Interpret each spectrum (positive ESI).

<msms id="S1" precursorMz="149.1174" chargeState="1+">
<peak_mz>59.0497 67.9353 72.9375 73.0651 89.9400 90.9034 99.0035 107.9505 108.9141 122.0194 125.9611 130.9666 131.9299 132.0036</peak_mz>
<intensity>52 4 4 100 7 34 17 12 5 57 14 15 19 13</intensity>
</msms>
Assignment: C7H17O3+; most likely C7H16O3 as [M+H]+. No structure assigned. Retention time: 1.5 min.

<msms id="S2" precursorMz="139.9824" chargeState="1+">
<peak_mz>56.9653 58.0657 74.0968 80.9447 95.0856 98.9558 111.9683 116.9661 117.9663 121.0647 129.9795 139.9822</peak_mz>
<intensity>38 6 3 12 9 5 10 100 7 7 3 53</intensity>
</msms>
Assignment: Likely inorganic or metal-containing ion. A better scan would help confirm this. Retention time: 1.5 min.

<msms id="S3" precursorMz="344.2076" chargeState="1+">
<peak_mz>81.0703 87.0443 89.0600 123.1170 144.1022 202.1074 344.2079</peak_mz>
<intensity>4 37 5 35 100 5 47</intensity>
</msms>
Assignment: Tentative composition C17H30NO6+. Retention time: 1.6 min.
Ranked candidates for C17H29NO6 [M+H]+: CC(=O)OCCN1C(C)(C)CC(OC(=O)CCC(=O)O)CC1(C)C (in silico) 13%; none of these 87%
Annotated peaks: 81.0703 = C6H9+; 87.0443 = C4H7O2+; 89.0600 = C4H9O2+; 123.1170 = C9H15+; 144.1022 = C7H14NO2+; 202.1074 = C9H16NO4+ loss of C8H14O2; 344.2079 = C17H30NO6+ precursor

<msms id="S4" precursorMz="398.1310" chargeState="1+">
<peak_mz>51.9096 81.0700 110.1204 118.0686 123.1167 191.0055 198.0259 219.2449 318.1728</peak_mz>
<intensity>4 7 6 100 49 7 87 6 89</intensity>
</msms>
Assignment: Tentative composition C18H21N3NaO6+. Another ion of the same compound would help confirm this. Some main peaks are unassigned, so the spectrum may be mixed. Retention time: 1.6 min.

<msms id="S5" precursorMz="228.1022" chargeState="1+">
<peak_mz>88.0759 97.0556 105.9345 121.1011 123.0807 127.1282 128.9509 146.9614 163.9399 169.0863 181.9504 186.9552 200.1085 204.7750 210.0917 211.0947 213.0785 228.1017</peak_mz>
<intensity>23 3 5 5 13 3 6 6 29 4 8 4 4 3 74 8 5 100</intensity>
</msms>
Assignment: C14H14NO2+; most likely C14H13NO2 as [M+H]+. No structure assigned. Retention time: 1.6 min.
Annotated peaks: 123.0807 = C8H11O+ loss of C6H3NO; 200.1085 = C13H14NO+ loss of CO; 210.0917 = C14H12NO+ loss of H2O; 228.1017 = C14H14NO2+ precursor

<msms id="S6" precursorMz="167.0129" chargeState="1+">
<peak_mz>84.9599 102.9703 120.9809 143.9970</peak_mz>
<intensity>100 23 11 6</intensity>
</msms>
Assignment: Reads as calcium adduct ion (CaC5H7N2O2+). Retention time: 1.6 min.

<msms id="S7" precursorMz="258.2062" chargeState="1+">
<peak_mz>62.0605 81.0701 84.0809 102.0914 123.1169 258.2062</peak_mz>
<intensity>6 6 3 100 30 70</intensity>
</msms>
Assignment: C14H28NO3+; most likely C14H27NO3 as [M+H]+. No structure assigned. Retention time: 1.6 min.
Ranked candidates for C14H27NO3 [M+H]+: CCC(=O)OC1CC(C)(C)N(CCO)C(C)(C)C1 (in silico) 6%; CCOC(=O)C1CC(C)(C)N(CCO)C(C)(C)C1 6%; none of these 88%
Annotated peaks: 62.0605 = C2H8NO+ loss of C12H20O2; 81.0701 = C6H9+ loss of C8H19NO3; 102.0914 = C5H12NO+ loss of C9H16O2; 123.1169 = C9H15+ loss of C5H13NO3; 258.2062 = C14H28NO3+ precursor

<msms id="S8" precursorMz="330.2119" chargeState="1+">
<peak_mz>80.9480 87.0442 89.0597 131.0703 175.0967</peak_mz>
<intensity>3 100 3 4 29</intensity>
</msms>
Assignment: Tentative composition C13H32NO8+. Another ion of the same compound would help confirm this. Retention time: 1.6 min.
Annotated peaks: 87.0442 = C4H7O2+; 131.0703 = C6H11O3+ loss of C7H21NO5; 175.0967 = C8H15O4+ loss of C5H17NO4

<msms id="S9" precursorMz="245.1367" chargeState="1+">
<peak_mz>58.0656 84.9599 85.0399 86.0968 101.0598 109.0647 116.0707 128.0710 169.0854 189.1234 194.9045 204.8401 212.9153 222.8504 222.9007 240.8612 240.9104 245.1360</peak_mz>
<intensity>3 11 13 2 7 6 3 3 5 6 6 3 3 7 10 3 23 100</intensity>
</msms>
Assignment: By mass alone: 86.0968 C5H12N+, 85.0399 C3H5N2O+, 58.0656 C3H8N+. Formula: undetermined. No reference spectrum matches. Retention time: 1.6 min.

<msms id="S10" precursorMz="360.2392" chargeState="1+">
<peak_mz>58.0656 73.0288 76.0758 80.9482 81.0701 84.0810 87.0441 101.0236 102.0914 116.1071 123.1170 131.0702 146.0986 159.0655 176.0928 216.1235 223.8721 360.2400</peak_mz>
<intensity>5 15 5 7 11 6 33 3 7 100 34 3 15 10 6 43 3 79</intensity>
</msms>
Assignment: C18H34NO6+; most likely C18H33NO6 as [M+H]+. No structure assigned. A better scan would help confirm this. Retention time: 1.7 min.
Annotated peaks: 58.0656 = C3H8N+; 73.0288 = C3H5O2+; 76.0758 = C3H10NO+; 81.0701 = C6H9+; 84.0810 = C5H10N+; 87.0441 = C4H7O2+; 102.0914 = C5H12NO+; 116.1071 = C6H14NO+; 123.1170 = C9H15+; 159.0655 = C7H11O4+; 176.0928 = C7H14NO4+ loss of C11H20O2; 216.1235 = C10H18NO4+ loss of C8H16O2; 360.2400 = C18H34NO6+ precursor

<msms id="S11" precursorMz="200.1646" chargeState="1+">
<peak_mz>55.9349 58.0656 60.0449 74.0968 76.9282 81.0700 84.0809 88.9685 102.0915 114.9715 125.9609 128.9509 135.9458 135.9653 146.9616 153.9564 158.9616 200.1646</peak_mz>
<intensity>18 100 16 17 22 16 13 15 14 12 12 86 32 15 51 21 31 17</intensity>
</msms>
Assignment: C11H22NO2+; most likely C11H21NO2 as [M+H]+. No structure assigned. Some main peaks are unassigned, so the spectrum may be mixed. Retention time: 1.7 min.

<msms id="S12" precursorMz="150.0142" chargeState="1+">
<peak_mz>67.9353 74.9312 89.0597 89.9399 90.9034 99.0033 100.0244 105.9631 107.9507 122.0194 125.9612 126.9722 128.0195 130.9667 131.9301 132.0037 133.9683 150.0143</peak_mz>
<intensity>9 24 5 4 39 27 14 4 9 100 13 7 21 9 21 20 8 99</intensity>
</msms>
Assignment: Precursor loses H2O to 132.0037, CO to 122.0194. Formula: undetermined. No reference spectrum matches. Retention time: 1.7 min.

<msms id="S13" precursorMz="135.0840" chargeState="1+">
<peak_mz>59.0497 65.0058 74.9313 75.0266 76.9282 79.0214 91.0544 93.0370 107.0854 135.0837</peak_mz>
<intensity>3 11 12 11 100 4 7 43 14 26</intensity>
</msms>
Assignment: Tentative composition C6H15OS+. Retention time: 1.7 min.

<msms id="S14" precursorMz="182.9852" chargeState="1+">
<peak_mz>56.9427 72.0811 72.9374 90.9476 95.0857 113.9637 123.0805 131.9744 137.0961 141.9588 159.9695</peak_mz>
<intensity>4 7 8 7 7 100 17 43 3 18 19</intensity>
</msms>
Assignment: Likely inorganic or metal-containing ion. Retention time: 1.7 min.

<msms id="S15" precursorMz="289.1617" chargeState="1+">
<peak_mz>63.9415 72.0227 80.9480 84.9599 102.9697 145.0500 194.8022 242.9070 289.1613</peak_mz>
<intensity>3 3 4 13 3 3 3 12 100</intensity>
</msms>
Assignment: Composition C12H26NaO6+; not identified further. Another ion of the same compound would help confirm this. Retention time: 1.7 min.

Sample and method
Source given for the study: environmental samples
Mass spectrometer: Q Exactive
Preparation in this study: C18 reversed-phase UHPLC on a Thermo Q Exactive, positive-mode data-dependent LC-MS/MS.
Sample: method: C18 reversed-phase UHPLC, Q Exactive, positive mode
Project: EMP 500 Metabolomics
Keywords: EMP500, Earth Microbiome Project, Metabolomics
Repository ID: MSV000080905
